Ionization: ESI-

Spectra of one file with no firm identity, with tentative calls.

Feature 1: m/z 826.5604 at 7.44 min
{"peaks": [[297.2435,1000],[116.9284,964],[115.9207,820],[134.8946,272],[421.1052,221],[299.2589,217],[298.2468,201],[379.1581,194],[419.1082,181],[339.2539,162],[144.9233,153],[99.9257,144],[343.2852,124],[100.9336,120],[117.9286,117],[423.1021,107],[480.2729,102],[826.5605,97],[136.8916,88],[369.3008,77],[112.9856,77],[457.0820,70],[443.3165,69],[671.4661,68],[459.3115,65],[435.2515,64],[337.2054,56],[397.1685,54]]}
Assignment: Tentative composition C45H81NO10P-. Much of the strong signal is not assigned to this ion.

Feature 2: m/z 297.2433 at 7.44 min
{"peaks": [[297.2435,1000,"C18H33O3- precursor"],[253.2539,522,"C17H33O- (CO2 lost)"],[183.0122,229]]}
Assignment: Ion formula C18H33O3-; adduct and structure open. Likely class: Fatty Acyls. This scan alone may not settle the call.

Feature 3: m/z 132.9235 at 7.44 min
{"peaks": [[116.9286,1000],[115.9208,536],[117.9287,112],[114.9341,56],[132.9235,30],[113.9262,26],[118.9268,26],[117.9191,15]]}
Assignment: Likely inorganic or metal-containing ion.

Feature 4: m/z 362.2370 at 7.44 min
{"peaks": [[362.2373,1000,"C18H36NO4S- precursor"],[79.9572,23],[106.9808,20,"C2H3O3S-"]]}
Assignment: [M-H]- of C18H37NO4S; a weak lead is Tau-C16:0, CCCCCCCCCCCCCCCC(=O)NCCS(=O)(=O)O or something close to it. Likely class: Fatty Acyls.
Structure candidates for C18H37NO4S [M-H]-, most likely first: Tau-C16:0, CCCCCCCCCCCCCCCC(=O)NCCS(=O)(=O)O 0.61; none of these 0.39

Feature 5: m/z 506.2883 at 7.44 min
{"peaks": [[506.2886,1000,"C24H45NO8P- precursor"],[281.2487,882,"C18H33O2-"],[152.9958,119,"C3H6O5P-"]]}
Assignment: C24H45NO8P-; most likely C24H46NO8P as [M-H]-. No structure assigned. Likely class: Glycerophospholipids.
Structure candidates for C24H46NO8P [M-H]-, most likely first: CCCCCCCCC=CCCCCCCCC(=O)OCC(O)COP(=O)(O)OCCNC=O (in silico) 0.13; CCCCCCCCC=CCCCCCCCC(=O)OCC(C)OP(=O)(O)OCC(N)C(=O)O 0.06; none of these 0.81

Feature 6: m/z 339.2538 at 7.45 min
{"peaks": [[339.2542,1000,"C20H35O4- precursor"],[295.2644,750,"C19H35O2- (CO2 lost)"],[183.0121,528]]}
Assignment: C20H35O4-; most likely C20H36O4 as [M-H]-. No structure assigned.

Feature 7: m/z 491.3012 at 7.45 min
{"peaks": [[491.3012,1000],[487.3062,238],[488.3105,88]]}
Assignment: Ion formula C28H43O7-; adduct and structure open. Another ion of the same compound would help confirm this.

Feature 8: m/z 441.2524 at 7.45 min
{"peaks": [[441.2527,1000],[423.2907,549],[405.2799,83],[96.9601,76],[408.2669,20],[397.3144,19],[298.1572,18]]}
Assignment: Ion formula C20H41O8S-; adduct and structure open. Another ion of the same compound would help confirm this.
